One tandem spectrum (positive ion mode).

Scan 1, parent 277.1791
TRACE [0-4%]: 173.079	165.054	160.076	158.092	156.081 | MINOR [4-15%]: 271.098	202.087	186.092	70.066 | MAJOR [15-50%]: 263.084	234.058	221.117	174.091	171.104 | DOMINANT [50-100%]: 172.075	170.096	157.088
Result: Ion formula probably C17H25O3+. A better scan would help confirm this. Much of the strong signal is not assigned to this ion. tR 1670 s.

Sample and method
Run type: blank
Method: carboxylic derivatization
Dataset: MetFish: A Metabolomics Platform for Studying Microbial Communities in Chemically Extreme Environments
